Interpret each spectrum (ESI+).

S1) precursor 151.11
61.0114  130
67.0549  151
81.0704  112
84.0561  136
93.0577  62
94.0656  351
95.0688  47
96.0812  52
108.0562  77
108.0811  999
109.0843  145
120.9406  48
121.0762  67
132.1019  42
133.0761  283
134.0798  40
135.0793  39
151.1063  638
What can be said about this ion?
Fragments with one fitting formula: 121.0762 C7H9N2+, 108.0811 C7H10N+, 96.0812 C6H10N+, 94.0656 C6H8N+, 81.0704 C6H9+. Formula: undetermined. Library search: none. tR 1.9 min.

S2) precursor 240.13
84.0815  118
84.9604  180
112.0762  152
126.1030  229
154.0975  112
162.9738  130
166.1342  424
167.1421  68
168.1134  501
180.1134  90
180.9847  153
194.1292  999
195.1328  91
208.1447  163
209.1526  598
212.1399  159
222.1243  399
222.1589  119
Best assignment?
Fragments with one fitting formula: 166.1342 C9H16N3+, 126.1030 C6H12N3+. Formula: undetermined. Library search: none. tR 1.9 min.

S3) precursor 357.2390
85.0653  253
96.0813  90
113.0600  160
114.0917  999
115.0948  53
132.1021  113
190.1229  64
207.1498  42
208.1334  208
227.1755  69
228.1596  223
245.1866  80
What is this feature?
Fragments with one fitting formula: 132.1021 C6H14NO2+, 114.0917 C6H12NO+, 113.0600 C6H9O2+, 96.0813 C6H10N+, 85.0653 C5H9O+. Formula: undetermined. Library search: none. tR 1.9 min.

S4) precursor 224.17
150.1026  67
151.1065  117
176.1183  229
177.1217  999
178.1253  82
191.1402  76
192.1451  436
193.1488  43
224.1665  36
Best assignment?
Formula: undetermined. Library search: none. tR 2.0 min.

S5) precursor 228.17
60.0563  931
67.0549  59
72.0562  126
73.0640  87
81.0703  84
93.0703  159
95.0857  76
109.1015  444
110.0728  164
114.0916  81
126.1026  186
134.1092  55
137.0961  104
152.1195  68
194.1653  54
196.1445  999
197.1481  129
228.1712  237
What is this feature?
Fragments with one fitting formula: 137.0961 C9H13O+, 126.1026 C6H12N3+, 114.0916 C6H12NO+, 109.1015 C8H13+, 95.0857 C7H11+, 93.0703 C7H9+, 81.0703 C6H9+, 67.0549 C5H7+. Formula: undetermined. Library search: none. tR 2.0 min.

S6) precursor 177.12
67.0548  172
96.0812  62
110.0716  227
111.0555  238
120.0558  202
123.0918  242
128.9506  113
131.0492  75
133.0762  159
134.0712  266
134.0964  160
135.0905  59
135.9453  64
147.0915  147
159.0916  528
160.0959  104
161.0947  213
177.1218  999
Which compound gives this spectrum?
Formula: undetermined. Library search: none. tR 2.0 min.

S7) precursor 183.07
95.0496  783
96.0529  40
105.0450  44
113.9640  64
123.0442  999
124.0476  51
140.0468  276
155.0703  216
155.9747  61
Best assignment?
Formula: undetermined. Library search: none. tR 2.0 min.

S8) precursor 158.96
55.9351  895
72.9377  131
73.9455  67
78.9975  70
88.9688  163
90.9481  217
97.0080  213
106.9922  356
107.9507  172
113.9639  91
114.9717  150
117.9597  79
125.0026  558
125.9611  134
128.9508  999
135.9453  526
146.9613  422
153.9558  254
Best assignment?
Reads as inorganic or metal-containing ion. (p = 0.80). tR 2.0 min.

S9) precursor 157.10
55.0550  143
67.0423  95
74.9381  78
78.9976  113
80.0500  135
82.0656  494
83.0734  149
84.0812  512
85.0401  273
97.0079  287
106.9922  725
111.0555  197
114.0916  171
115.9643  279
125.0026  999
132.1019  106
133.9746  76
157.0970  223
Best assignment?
Fragments with one fitting formula: 55.0550 C4H7+. Formula: undetermined. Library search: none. tR 2.0 min.

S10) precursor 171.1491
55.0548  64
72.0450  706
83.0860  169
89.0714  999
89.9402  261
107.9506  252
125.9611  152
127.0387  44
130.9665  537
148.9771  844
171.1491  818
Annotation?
Fragments with one fitting formula: 89.0714 C3H9N2O+, 83.0860 C6H11+, 72.0450 C3H6NO+, 55.0548 C4H7+. Formula: undetermined. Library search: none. tR 2.0 min.

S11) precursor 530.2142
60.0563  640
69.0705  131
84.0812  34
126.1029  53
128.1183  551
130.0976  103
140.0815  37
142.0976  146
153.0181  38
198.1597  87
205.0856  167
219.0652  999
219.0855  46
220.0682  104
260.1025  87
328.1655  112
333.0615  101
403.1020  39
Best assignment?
Fragments with one fitting formula: 142.0976 C6H12N3O+, 130.0976 C5H12N3O+, 128.1183 C6H14N3+, 126.1029 C6H12N3+, 69.0705 C5H9+. Formula: undetermined. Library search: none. tR 2.0 min.

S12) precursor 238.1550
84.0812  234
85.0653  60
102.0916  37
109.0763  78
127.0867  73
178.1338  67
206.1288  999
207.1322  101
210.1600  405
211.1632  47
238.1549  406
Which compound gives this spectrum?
Fragments with one fitting formula: 127.0867 C6H11N2O+, 109.0763 C6H9N2+, 85.0653 C5H9O+, 84.0812 C5H10N+. Formula: undetermined. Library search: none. tR 2.0 min.

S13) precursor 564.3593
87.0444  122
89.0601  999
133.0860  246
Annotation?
Fragments with one fitting formula: 133.0860 C6H13O3+, 89.0601 C4H9O2+, 87.0444 C4H7O2+. Formula: undetermined. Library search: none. tR 2.0 min.

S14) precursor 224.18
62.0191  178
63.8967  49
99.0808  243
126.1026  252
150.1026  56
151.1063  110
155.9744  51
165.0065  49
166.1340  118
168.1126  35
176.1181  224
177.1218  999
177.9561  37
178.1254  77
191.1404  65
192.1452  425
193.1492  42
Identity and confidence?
Formula: undetermined. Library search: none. tR 2.0 min.

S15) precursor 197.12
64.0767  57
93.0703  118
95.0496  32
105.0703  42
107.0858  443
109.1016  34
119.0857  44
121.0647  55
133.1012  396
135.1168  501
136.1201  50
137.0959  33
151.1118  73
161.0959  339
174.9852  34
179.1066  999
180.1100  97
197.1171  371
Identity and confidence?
Formula: undetermined. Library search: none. tR 2.1 min.

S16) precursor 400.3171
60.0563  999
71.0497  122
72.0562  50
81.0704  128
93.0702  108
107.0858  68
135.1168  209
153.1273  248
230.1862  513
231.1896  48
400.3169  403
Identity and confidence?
Fragments with one fitting formula: 107.0858 C8H11+, 93.0702 C7H9+, 81.0704 C6H9+, 71.0497 C4H7O+. Formula: undetermined. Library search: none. tR 2.1 min.

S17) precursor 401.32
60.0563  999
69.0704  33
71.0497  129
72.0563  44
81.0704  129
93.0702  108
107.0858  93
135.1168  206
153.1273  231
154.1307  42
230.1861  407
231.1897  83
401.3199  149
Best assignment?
Fragments with one fitting formula: 107.0858 C8H11+, 93.0702 C7H9+, 81.0704 C6H9+, 71.0497 C4H7O+. Formula: undetermined. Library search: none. tR 2.1 min.

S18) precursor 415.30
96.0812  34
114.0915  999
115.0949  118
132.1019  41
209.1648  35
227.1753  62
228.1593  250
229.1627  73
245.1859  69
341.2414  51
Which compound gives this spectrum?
Ion formula probably C21H40N3O5+. The selected precursor is its M+1 isotope peak. (p = 0.75). tR 2.1 min.

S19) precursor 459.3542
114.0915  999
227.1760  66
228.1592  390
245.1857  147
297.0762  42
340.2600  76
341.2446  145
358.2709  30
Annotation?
Fragments with one fitting formula: 114.0915 C6H12NO+. Formula: undetermined. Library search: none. tR 2.1 min.

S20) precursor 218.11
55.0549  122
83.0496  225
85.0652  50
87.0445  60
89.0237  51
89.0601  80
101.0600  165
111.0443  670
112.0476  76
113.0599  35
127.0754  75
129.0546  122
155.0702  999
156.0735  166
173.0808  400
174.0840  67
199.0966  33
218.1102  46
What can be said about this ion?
Tentatively Lactone G (AA-DEG), O=C1CCCCC(=O)OCCOCCO1 (C10H16O5, [M+H]+). The selected precursor is its M+1 isotope peak. (p = 0.58). tR 2.1 min.

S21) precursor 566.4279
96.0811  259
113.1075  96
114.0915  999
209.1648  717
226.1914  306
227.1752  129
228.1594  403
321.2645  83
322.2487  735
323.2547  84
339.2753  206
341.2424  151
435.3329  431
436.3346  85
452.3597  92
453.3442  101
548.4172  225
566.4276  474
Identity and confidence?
Fragments with one fitting formula: 114.0915 C6H12NO+, 113.1075 C6H13N2+, 96.0811 C6H10N+. Formula: undetermined. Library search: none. tR 2.1 min.

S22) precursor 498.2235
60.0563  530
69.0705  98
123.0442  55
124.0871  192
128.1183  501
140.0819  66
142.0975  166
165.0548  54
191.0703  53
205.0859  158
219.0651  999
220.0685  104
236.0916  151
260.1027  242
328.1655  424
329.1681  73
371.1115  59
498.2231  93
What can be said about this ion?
Fragments with one fitting formula: 142.0975 C6H12N3O+, 140.0819 C6H10N3O+, 128.1183 C6H14N3+, 124.0871 C6H10N3+, 123.0442 C7H7O2+, 69.0705 C5H9+. Formula: undetermined. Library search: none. tR 2.1 min.

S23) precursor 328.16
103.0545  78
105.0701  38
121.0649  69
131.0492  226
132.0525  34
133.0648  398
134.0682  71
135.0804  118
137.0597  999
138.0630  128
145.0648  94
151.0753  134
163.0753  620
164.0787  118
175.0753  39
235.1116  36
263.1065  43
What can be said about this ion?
Fragments with one fitting formula: 121.0649 C8H9O+, 103.0545 C8H7+. Formula: undetermined. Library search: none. tR 2.1 min.

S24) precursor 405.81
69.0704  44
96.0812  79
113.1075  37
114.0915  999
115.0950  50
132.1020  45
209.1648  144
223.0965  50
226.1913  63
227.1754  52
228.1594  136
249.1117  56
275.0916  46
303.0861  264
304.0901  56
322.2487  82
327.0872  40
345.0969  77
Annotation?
Fragments with one fitting formula: 114.0915 C6H12NO+, 96.0812 C6H10N+. Formula: undetermined. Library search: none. tR 2.1 min.

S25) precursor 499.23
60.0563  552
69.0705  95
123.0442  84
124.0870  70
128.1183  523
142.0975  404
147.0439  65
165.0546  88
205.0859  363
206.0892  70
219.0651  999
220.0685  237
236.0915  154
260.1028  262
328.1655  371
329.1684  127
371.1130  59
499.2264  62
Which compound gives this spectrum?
Fragments with one fitting formula: 142.0975 C6H12N3O+, 128.1183 C6H14N3+, 124.0870 C6H10N3+, 123.0442 C7H7O2+, 69.0705 C5H9+. Formula: undetermined. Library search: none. tR 2.1 min.

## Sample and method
Organism: Euphorbiaceae
Instrument: Q-Exactive Plus
Preparation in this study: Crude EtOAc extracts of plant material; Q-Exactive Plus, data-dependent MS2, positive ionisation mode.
Setting: New Caledonia
Material: plant crude extract
Extract: ethyl acetate
Method: Q-Exactive Plus, ddMS2, positive mode
Study: New Caledonian Euphorbiaceae part1
Keywords: euphorbiaceae, new-caledonia
